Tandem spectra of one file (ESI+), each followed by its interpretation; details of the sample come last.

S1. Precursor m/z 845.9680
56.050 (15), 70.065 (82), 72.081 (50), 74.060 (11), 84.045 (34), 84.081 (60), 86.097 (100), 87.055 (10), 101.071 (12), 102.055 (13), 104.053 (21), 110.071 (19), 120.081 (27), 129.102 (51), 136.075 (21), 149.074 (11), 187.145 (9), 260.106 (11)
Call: Low-mass fragments fit 129.102 C6H13N2O+, 120.081 C8H10N+, 110.071 C5H8N3+, 102.055 C4H8NO2+, 101.071 C4H9N2O+, 87.055 C3H7N2O+, 86.097 C5H12N+, 84.081 C5H10N+, 84.045 C4H6NO+, 74.060 C3H8NO+, 72.081 C4H10N+, 70.065 C4H8N+, 56.050 C3H6N+. Often a marker: 120.081 (phenylalanine immonium), 110.071 (histidine immonium), 86.097 (leucine or isoleucine immonium); isomers are possible. Formula: undetermined. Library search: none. Retention 5.6 min.

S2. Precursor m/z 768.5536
57.070 (15, C4H9+), 67.055 (25, C5H7+), 69.070 (13, C5H9+), 71.086 (13, C5H11+), 79.054 (13, C6H7+), 81.070 (20, C6H9+), 83.086 (14, C6H11+), 86.097 (18, C5H12N+), 91.054 (12, C7H7+), 93.070 (15, C7H9+), 95.086 (23, C7H11+), 109.101 (15, C8H13+), 119.085 (12, C9H11+), 146.982 (18), 184.073 (100, C5H15NO4P+), 331.103 (6), 627.535 (43, C41H71O4+), 628.538 (6)
Call: Best ion formula, uncertain: C43H79NO8P+. Likely class: Glycerophospholipids. Estimated probability 0.84. Retention 8.7 min.

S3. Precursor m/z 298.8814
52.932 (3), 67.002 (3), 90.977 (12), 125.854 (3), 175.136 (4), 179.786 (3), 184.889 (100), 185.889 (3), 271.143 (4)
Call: Likely inorganic or metal-containing ion. Estimated probability 0.80. Retention 8.6 min.

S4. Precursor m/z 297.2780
57.070 (52, C4H9+), 69.070 (77, C5H9+), 71.086 (41, C5H11+), 81.070 (85, C6H9+), 83.086 (90, C6H11+), 85.101 (31, C6H13+), 93.070 (40, C7H9+), 95.086 (82, C7H11+), 97.101 (55, C7H13+), 107.086 (45, C8H11+), 109.101 (50, C8H13+), 111.117 (35, C8H15+), 121.101 (83, C9H13+), 135.117 (85, C10H15+), 149.132 (49, C11H17+), 163.149 (35, C12H19+), 247.242 (100, C18H31+ (CH6O2 lost)), 265.252 (68, C18H33O+ (CH4O lost))
Call: Tentatively the lipid FA 18:1 methyl ester (C19H36O2, [M+H]+). Estimated probability 0.64. Retention 9.2 min.

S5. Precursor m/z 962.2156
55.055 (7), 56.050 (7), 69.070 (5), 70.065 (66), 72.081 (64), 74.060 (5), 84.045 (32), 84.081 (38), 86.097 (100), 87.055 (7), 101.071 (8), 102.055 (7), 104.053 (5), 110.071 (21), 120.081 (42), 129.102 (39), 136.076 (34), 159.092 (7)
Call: Low-mass fragments fit 159.092 C10H11N2+, 136.076 C8H10NO+, 129.102 C6H13N2O+, 120.081 C8H10N+, 110.071 C5H8N3+, 102.055 C4H8NO2+, 101.071 C4H9N2O+, 87.055 C3H7N2O+, 86.097 C5H12N+, 84.081 C5H10N+, 84.045 C4H6NO+, 74.060 C3H8NO+, 72.081 C4H10N+, 70.065 C4H8N+, 56.050 C3H6N+, 55.055 C4H7+. Often a marker: 136.076 (tyrosine immonium), 120.081 (phenylalanine immonium), 110.071 (histidine immonium); isomers are possible. Formula: undetermined. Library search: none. Retention 5.4 min.

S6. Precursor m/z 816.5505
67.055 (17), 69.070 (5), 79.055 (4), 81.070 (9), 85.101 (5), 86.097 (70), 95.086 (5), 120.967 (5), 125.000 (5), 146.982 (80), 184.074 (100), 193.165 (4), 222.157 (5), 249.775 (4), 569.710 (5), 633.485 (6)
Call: Low-mass fragments fit 95.086 C7H11+, 86.097 C5H12N+, 81.070 C6H9+, 67.055 C5H7+. Formula: undetermined. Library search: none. Retention 8.3 min.

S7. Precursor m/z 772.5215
67.055 (6, C5H7+), 86.097 (13, C5H12N+), 120.966 (29), 139.946 (8), 164.008 (12, C2H8NNaO4P+), 184.073 (100), 185.077 (9), 299.138 (6, C13H25NaO4P+), 400.056 (6)
Call: Best ion formula, uncertain: C43H76NNaO7P+. Another ion of the same compound would help confirm this. Estimated probability 0.57. Retention 8.7 min.

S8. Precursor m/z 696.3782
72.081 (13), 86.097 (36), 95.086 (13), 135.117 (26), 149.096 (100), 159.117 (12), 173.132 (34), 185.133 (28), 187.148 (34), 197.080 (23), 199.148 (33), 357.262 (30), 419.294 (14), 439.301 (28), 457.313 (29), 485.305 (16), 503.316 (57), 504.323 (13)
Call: Low-mass fragments fit 173.132 C13H17+, 159.117 C12H15+, 149.096 C10H13O+, 135.117 C10H15+, 95.086 C7H11+, 86.097 C5H12N+, 72.081 C4H10N+. Often a marker: 86.097 (leucine or isoleucine immonium); isomers are possible. Ranked ion formulas (unconfirmed): C36H58NO10S+ (score 0.08, explains 95%). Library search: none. Retention 5.3 min.

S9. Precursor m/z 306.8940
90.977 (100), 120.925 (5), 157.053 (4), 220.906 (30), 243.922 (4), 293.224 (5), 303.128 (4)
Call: Likely inorganic or metal-containing ion. Estimated probability 0.80. Retention 7.3 min.

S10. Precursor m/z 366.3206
57.070 (18, C4H9+), 62.978 (2), 69.070 (2), 71.086 (21, C5H11+), 81.070 (3), 85.101 (15, C6H13+), 89.060 (100), 90.977 (18), 96.912 (3), 107.070 (3), 133.086 (42), 151.096 (5, C6H15O4+), 177.112 (11), 195.123 (32, C8H19O5+), 307.262 (6), 349.295 (30, C19H41O5+ (NH3 lost))
Call: Tentatively 2-[2-[2-(2-undecoxyethoxy)ethoxy]ethoxy]ethanol, CCCCCCCCCCCOCCOCCOCCOCCO or a related isomer (C19H40O5, [M+NH4]+). Likely class: Organooxygen compounds. Estimated probability 0.52. Retention 6.7 min.
Chance of each structure for C19H40O5 [M+NH4]+: 2-[2-[2-(2-undecoxyethoxy)ethoxy]ethoxy]ethanol, CCCCCCCCCCCOCCOCCOCCOCCO: 0.46; 2-[2-[2-[2-(9-methyldecoxy)ethoxy]ethoxy]ethoxy]ethanol, CC(C)CCCCCCCCOCCOCCOCCOCCO: 0.04; other: 0.50

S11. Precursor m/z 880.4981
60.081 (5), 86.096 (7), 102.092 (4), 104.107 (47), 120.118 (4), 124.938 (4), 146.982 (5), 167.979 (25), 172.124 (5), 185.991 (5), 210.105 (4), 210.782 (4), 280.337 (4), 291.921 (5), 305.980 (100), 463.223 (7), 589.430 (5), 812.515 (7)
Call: Low-mass fragments fit 104.107 C5H14NO+, 86.096 C5H12N+, 60.081 C3H10N+. Often a marker: 104.107 (choline); isomers are possible. Formula: undetermined. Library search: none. Retention 9.2 min.

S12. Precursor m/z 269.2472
57.070 (45, C4H9+), 69.070 (58, C5H9+), 81.070 (56, C6H9+), 83.086 (64, C6H11+), 95.085 (46, C7H11+), 97.101 (57, C7H13+), 107.086 (36, C8H11+), 109.101 (32, C8H13+), 121.101 (55, C9H13+), 131.086 (29), 135.117 (64, C10H15+), 149.133 (44), 157.101 (100), 171.117 (38), 185.133 (29), 199.148 (30), 219.211 (94, C16H27+ (CH6O2 lost)), 237.221 (59, C16H29O+ (CH4O lost))
Call: Composition C17H33O2+; not identified further. Estimated probability 1.00. Retention 8.7 min.

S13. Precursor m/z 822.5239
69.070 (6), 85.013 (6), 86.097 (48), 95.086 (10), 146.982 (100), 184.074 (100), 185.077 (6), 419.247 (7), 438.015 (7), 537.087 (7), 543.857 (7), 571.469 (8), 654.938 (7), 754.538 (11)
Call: Low-mass fragments fit 95.086 C7H11+, 86.097 C5H12N+, 69.070 C5H9+. Formula: undetermined. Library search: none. Retention 9.0 min.

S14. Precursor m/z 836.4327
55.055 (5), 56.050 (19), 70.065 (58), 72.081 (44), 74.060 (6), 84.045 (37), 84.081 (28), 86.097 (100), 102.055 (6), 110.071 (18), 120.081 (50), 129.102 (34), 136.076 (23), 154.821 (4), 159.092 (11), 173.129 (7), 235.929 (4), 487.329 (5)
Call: Low-mass fragments fit 159.092 C10H11N2+, 136.076 C8H10NO+, 129.102 C6H13N2O+, 120.081 C8H10N+, 110.071 C5H8N3+, 102.055 C4H8NO2+, 86.097 C5H12N+, 84.081 C5H10N+, 84.045 C4H6NO+, 74.060 C3H8NO+, 72.081 C4H10N+, 70.065 C4H8N+, 56.050 C3H6N+, 55.055 C4H7+. Often a marker: 136.076 (tyrosine immonium), 120.081 (phenylalanine immonium), 110.071 (histidine immonium); isomers are possible. Formula: undetermined. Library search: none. Retention 5.8 min.

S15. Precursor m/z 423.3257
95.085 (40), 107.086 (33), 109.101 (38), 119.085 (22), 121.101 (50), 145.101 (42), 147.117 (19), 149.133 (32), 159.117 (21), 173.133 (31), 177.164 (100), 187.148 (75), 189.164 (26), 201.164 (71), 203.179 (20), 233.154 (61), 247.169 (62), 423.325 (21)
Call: Low-mass fragments fit 173.133 C13H17+, 159.117 C12H15+, 149.133 C11H17+, 147.117 C11H15+, 145.101 C11H13+, 121.101 C9H13+, 119.085 C9H11+, 109.101 C8H13+, 107.086 C8H11+, 95.085 C7H11+. Formula: undetermined. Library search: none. Retention 7.8 min.

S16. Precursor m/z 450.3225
87.972 (5), 91.054 (7, C7H7+), 92.899 (6), 119.029 (6), 119.086 (8, C9H11+), 120.081 (100, C8H10N+), 131.086 (7, C10H11+), 166.086 (45, C9H12NO2+), 185.084 (6), 267.209 (6), 314.846 (9), 360.325 (33, C24H42NO+ (C2H2O4 lost)), 450.320 (75, precursor)
Call: Best ion formula, uncertain: C26H44NO5+. A better scan would help confirm this. Estimated probability 0.75. Retention 7.5 min.

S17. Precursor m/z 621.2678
76.022 (3), 134.044 (2), 155.010 (2), 277.131 (10, C16H18N2NaO+), 309.121 (100), 310.123 (4), 321.121 (18, C17H18N2NaO3+), 323.136 (63), 324.141 (3), 335.136 (23), 336.140 (4), 621.268 (4, precursor)
Call: Ion C34H38N4NaO6+, likely [M+Na]+ of C34H38N4O6; structure open. Estimated probability 0.71. Retention 6.7 min.

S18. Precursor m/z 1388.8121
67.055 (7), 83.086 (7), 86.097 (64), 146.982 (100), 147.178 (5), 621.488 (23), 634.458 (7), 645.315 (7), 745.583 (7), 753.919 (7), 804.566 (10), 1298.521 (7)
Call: Low-mass fragments fit 86.097 C5H12N+, 83.086 C6H11+, 67.055 C5H7+. Often a marker: 86.097 (leucine or isoleucine immonium); isomers are possible. Formula: undetermined. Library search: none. Retention 8.8 min.

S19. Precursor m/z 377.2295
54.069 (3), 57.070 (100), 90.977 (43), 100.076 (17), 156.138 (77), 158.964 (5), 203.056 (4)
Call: Low-mass fragments fit 156.138 C9H18NO+, 100.076 C5H10NO+, 57.070 C4H9+. Formula: undetermined. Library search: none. Retention 8.7 min.

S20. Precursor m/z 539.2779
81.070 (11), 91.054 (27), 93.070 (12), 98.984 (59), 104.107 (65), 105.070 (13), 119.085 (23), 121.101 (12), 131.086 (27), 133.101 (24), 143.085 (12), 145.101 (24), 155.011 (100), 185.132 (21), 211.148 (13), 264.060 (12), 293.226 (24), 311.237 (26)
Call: Low-mass fragments fit 145.101 C11H13+, 143.085 C11H11+, 133.101 C10H13+, 131.086 C10H11+, 121.101 C9H13+, 119.085 C9H11+, 105.070 C8H9+, 104.107 C5H14NO+, 93.070 C7H9+, 91.054 C7H7+, 81.070 C6H9+. Often a marker: 104.107 (choline), 91.054 (benzyl or tropylium); isomers are possible. Formula: undetermined. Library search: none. Retention 6.2 min.

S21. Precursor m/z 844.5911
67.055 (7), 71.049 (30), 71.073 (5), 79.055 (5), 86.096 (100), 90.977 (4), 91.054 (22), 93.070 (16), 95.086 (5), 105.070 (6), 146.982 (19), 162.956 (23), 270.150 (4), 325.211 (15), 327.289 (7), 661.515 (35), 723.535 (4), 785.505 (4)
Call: Low-mass fragments fit 105.070 C8H9+, 93.070 C7H9+, 91.054 C7H7+, 86.096 C5H12N+, 79.055 C6H7+, 71.049 C4H7O+, 67.055 C5H7+. Often a marker: 91.054 (benzyl or tropylium), 86.096 (leucine or isoleucine immonium); isomers are possible. Formula: undetermined. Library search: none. Retention 7.8 min.

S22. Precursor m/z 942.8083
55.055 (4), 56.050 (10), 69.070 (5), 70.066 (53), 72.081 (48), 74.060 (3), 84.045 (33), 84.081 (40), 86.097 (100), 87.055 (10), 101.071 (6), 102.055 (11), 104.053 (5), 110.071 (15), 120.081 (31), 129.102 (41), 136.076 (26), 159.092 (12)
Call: Low-mass fragments fit 159.092 C10H11N2+, 136.076 C8H10NO+, 129.102 C6H13N2O+, 120.081 C8H10N+, 110.071 C5H8N3+, 102.055 C4H8NO2+, 101.071 C4H9N2O+, 87.055 C3H7N2O+, 86.097 C5H12N+, 84.081 C5H10N+, 84.045 C4H6NO+, 72.081 C4H10N+, 70.066 C4H8N+, 56.050 C3H6N+. Often a marker: 136.076 (tyrosine immonium), 120.081 (phenylalanine immonium), 86.097 (leucine or isoleucine immonium); isomers are possible. Formula: undetermined. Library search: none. Retention 5.4 min.

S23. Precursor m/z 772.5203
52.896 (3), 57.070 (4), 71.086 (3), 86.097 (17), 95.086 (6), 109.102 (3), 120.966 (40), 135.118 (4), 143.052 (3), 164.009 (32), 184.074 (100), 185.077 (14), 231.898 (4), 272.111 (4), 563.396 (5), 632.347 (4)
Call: Low-mass fragments fit 95.086 C7H11+, 86.097 C5H12N+. Formula: undetermined. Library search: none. Retention 8.2 min.

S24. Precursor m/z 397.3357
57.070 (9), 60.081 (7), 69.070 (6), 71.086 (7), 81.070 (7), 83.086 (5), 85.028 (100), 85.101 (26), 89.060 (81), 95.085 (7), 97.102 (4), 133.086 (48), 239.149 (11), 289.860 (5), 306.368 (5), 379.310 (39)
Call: Best ion formula, uncertain: C20H46NO6+. The selected precursor is its M+1 isotope peak. Estimated probability 0.68. Retention 6.3 min.

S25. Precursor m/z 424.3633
57.070 (20, C4H9+), 71.086 (17, C5H11+), 85.101 (10, C6H13+), 89.060 (100), 90.977 (44), 120.970 (4), 123.894 (4), 133.086 (53), 143.885 (5), 153.993 (5), 171.925 (4), 177.112 (7), 195.124 (5, C8H19O5+), 215.127 (4), 220.934 (14), 239.149 (7, C10H23O6+), 288.921 (8), 407.336 (7, C22H47O6+ (NH3 lost))
Call: Tentatively Laureth-5, CCCCCCCCCCCCOCCOCCOCCOCCOCCO or a related isomer (C22H46O6, [M+NH4]+). Estimated probability 0.57. Retention 7.1 min.
Chance of each structure for C22H46O6 [M+NH4]+: Laureth-5, CCCCCCCCCCCCOCCOCCOCCOCCOCCO: 0.57; CCCCCCCCCCC(C)OCCOCCOCCOCCOCCO: 0.11; other: 0.32

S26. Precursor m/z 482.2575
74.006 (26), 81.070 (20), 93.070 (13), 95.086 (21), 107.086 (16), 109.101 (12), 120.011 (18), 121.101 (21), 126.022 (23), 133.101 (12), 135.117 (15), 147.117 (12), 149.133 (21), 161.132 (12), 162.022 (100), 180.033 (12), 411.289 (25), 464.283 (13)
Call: Ranked ion formulas (unconfirmed): C25H40NO6S+ (score 0.60, explains 86%). Under C25H40NO6S+: main product ions: 180.033 C5H10NO4S+, 162.022 C5H8NO3S+, 161.132 C12H17+, 149.133 C11H17+, 147.117 C11H15+, 135.117 C10H15+, 133.101 C10H13+, 126.022 C2H8NO3S+, 121.101 C9H13+, 120.011 C3H6NO2S+, 109.101 C8H13+, 107.086 C8H11+, 95.086 C7H11+, 93.070 C7H9+, 81.070 C6H9+, 74.006 C2H4NS+. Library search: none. Retention 5.4 min.

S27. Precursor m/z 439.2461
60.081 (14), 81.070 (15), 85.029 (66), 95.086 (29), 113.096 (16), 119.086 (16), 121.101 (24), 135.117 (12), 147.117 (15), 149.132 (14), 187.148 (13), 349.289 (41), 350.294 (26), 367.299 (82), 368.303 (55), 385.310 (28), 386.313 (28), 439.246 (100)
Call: Low-mass fragments fit 147.117 C11H15+, 135.117 C10H15+, 121.101 C9H13+, 119.086 C9H11+, 95.086 C7H11+, 85.029 C4H5O2+, 81.070 C6H9+, 60.081 C3H10N+. Often a marker: 85.029 (the acylcarnitine marker); isomers are possible. Formula: undetermined. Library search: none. Retention 5.8 min.
